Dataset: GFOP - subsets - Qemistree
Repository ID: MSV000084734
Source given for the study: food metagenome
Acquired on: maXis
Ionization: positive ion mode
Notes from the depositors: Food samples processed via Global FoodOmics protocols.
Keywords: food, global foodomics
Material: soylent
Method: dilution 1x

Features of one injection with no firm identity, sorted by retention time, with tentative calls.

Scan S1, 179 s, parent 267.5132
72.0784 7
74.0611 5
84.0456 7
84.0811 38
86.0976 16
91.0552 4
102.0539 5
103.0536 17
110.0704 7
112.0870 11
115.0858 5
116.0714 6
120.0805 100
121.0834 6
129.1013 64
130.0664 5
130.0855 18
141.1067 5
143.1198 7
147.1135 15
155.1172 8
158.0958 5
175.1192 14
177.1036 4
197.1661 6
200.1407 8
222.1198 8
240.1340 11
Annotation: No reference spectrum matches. Formula: undetermined.

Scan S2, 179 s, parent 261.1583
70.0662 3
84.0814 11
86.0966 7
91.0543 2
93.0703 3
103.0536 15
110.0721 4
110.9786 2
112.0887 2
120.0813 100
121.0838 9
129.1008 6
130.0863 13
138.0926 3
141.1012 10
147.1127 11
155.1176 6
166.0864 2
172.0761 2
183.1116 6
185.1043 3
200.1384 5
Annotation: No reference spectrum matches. Ranked ion formulas (unconfirmed): C15H21N2O2+ 0.23. Low-mass fragments fit 86.0966 C5H12N+, 84.0814 C5H10N+.

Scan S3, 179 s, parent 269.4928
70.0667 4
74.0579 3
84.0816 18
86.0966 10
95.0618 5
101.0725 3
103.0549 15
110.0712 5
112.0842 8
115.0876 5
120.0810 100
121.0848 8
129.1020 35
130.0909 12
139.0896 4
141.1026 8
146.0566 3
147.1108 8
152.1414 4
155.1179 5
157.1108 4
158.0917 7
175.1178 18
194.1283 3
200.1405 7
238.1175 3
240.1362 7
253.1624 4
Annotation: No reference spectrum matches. Formula: undetermined.

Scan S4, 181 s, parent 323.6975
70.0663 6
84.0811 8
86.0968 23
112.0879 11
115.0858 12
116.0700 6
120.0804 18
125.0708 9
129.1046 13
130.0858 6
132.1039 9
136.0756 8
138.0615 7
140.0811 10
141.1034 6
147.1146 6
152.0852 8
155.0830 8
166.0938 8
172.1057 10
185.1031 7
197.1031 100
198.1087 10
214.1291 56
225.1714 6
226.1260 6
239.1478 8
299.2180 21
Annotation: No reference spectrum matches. Formula: undetermined. Low-mass fragments fit 116.0700 C5H10NO2+, 115.0858 C5H11N2O+, 86.0968 C5H12N+, 84.0811 C5H10N+, 70.0663 C4H8N+. Commonly read as 86.0968 (leucine or isoleucine immonium), though other structures fit.

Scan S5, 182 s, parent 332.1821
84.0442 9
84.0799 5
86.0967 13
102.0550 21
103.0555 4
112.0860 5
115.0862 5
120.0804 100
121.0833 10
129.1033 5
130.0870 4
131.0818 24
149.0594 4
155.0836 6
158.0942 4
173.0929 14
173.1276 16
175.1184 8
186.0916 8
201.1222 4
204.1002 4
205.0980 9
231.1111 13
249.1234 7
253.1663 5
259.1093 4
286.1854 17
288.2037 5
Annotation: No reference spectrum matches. Ranked ion formulas (unconfirmed): C14H26N3O6+ 0.17. Low-mass fragments fit 115.0862 C5H11N2O+, 102.0550 C4H8NO2+, 86.0967 C5H12N+.

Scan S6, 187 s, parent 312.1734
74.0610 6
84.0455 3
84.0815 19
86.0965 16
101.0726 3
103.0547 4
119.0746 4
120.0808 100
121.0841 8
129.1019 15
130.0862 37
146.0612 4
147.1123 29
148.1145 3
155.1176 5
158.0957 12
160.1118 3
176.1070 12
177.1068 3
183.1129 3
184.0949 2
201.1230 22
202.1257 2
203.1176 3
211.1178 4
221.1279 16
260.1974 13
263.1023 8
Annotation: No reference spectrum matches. Ranked ion formulas (unconfirmed): C15H26N3O2S+ 0.15. Low-mass fragments fit 86.0965 C5H12N+, 84.0815 C5H10N+, 74.0610 C3H8NO+. Commonly read as 86.0965 (leucine or isoleucine immonium), 84.0815 (lysine or pipecolate immonium), though other structures fit.

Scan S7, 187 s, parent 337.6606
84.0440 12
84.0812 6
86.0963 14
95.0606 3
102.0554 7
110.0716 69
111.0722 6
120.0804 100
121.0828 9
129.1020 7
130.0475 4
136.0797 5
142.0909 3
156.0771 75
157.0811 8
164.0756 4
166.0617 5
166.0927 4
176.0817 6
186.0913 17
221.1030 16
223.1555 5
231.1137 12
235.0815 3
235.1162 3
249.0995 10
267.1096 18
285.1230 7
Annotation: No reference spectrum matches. Formula: undetermined. Low-mass fragments fit 102.0554 C4H8NO2+, 86.0963 C5H12N+, 84.0812 C5H10N+.

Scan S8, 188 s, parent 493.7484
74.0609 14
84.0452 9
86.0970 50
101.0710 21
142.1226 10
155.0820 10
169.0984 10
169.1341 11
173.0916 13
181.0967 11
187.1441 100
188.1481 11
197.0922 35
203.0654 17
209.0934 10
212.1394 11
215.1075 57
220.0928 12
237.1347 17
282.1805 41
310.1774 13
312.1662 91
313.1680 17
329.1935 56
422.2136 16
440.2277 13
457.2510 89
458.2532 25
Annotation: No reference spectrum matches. Formula: undetermined. Low-mass fragments fit 101.0710 C4H9N2O+, 86.0970 C5H12N+, 84.0452 C4H6NO+, 74.0609 C3H8NO+. Commonly read as 86.0970 (leucine or isoleucine immonium), though other structures fit.

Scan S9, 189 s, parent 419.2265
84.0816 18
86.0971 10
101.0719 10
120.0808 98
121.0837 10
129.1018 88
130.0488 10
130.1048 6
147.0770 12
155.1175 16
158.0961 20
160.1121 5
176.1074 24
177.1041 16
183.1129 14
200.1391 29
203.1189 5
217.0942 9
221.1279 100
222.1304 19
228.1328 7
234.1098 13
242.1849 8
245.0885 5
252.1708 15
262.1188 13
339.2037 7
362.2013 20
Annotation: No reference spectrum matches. Formula: undetermined. Low-mass fragments fit 101.0719 C4H9N2O+, 86.0971 C5H12N+, 84.0816 C5H10N+. Commonly read as 84.0816 (lysine or pipecolate immonium), though other structures fit.

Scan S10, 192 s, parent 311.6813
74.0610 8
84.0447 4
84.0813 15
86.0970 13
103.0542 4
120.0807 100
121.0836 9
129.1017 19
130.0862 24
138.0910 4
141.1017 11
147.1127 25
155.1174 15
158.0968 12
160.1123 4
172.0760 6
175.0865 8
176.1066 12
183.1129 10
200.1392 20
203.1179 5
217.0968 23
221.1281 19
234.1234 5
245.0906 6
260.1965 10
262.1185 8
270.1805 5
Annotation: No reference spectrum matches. Formula: undetermined. Low-mass fragments fit 86.0970 C5H12N+, 84.0813 C5H10N+, 74.0610 C3H8NO+. Commonly read as 84.0813 (lysine or pipecolate immonium), though other structures fit.

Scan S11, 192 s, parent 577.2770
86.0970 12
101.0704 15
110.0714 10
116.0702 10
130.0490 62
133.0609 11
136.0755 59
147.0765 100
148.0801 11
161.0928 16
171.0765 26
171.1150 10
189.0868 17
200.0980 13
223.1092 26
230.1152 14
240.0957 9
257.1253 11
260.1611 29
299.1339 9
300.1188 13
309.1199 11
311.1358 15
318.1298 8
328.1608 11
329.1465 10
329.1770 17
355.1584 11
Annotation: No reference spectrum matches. Formula: undetermined. Low-mass fragments fit 116.0702 C5H10NO2+, 101.0704 C4H9N2O+, 86.0970 C5H12N+.

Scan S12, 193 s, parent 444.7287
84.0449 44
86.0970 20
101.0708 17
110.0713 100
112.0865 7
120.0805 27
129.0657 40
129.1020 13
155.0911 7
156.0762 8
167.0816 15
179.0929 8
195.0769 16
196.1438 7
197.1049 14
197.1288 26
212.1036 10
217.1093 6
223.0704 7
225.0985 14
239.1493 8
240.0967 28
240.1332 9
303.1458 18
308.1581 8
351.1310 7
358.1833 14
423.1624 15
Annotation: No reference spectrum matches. Formula: undetermined. Low-mass fragments fit 101.0708 C4H9N2O+, 86.0970 C5H12N+. Commonly read as 86.0970 (leucine or isoleucine immonium), though other structures fit.

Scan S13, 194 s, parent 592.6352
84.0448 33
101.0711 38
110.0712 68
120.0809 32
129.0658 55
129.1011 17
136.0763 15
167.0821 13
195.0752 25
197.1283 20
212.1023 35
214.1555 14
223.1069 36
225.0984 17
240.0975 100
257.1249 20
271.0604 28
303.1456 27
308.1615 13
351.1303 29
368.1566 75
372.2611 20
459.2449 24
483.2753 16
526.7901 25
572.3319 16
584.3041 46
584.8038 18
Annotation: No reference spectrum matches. Formula: undetermined. Low-mass fragments fit 101.0711 C4H9N2O+.

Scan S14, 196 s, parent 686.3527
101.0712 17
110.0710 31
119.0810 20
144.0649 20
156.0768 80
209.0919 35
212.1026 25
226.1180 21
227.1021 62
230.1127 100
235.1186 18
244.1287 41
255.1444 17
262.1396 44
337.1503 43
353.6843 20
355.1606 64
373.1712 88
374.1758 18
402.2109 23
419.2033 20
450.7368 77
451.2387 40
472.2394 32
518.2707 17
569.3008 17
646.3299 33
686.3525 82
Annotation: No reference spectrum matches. Ranked ion formulas (unconfirmed): C28H48N9O11+ 0.09. Low-mass fragments fit 101.0712 C4H9N2O+.

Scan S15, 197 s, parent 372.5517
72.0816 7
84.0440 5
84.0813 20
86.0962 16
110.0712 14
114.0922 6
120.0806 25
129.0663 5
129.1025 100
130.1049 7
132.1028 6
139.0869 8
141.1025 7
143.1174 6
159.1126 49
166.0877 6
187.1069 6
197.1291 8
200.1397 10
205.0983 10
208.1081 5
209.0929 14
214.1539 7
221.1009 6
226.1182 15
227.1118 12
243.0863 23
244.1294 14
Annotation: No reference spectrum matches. Formula: undetermined. Low-mass fragments fit 86.0962 C5H12N+, 84.0813 C5H10N+, 72.0816 C4H10N+. Commonly read as 86.0962 (leucine or isoleucine immonium), 84.0813 (lysine or pipecolate immonium), though other structures fit.

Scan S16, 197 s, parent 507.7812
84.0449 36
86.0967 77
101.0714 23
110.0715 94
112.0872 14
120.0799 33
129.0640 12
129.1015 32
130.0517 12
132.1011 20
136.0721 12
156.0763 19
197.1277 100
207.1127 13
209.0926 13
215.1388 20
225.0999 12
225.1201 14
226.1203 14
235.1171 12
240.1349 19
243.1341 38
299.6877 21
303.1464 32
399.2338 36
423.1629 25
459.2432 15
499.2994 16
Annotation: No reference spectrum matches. Formula: undetermined. Low-mass fragments fit 101.0714 C4H9N2O+, 86.0967 C5H12N+. Commonly read as 86.0967 (leucine or isoleucine immonium), though other structures fit.

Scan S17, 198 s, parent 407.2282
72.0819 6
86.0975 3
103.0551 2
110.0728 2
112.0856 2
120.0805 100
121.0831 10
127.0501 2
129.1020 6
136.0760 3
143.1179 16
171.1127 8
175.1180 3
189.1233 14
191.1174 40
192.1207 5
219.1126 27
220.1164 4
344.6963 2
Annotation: Likely formula C20H30N4O5 ([M+H]+, ion C20H31N4O5+). Likely class: Polypeptides.
Structure candidates for C20H30N4O5 [M+H]+, most likely first: CCC(C)C(NC(=O)CNC(=O)C(Cc1ccccc1)NC(=O)C(C)N)C(=O)O (in silico): 0.10; CC(C)CC(NC(=O)CNC(=O)C(Cc1ccccc1)NC(=O)C(C)N)C(=O)O (in silico): 0.03; not listed: 0.87
Assigned peaks: m/z 72.0819 C4H10N+; m/z 120.0805 C8H10N+; m/z 129.1020 C6H13N2O+; m/z 143.1179 C7H15N2O+; m/z 171.1127 C8H15N2O2+; m/z 189.1233 C8H17N2O3+; m/z 191.1174 C11H15N2O+; m/z 219.1126 C12H15N2O2+ (loss of C8H16N2O3)

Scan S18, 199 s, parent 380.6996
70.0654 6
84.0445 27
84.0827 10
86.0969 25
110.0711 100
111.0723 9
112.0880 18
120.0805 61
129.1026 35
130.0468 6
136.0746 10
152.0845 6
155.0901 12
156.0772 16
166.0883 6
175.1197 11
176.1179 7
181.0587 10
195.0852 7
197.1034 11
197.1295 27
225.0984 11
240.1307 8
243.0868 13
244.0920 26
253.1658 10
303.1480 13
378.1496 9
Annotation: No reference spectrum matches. Formula: undetermined. Low-mass fragments fit 86.0969 C5H12N+, 70.0654 C4H8N+. Commonly read as 86.0969 (leucine or isoleucine immonium), though other structures fit.

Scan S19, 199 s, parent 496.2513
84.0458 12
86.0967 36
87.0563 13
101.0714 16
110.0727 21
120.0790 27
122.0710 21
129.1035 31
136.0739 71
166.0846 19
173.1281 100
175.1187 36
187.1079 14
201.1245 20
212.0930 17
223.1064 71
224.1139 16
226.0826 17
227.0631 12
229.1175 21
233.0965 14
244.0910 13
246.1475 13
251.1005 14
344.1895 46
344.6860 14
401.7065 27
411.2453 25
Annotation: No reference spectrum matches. Formula: undetermined. Low-mass fragments fit 101.0714 C4H9N2O+, 87.0563 C3H7N2O+, 86.0967 C5H12N+, 84.0458 C4H6NO+. Commonly read as 86.0967 (leucine or isoleucine immonium), though other structures fit.
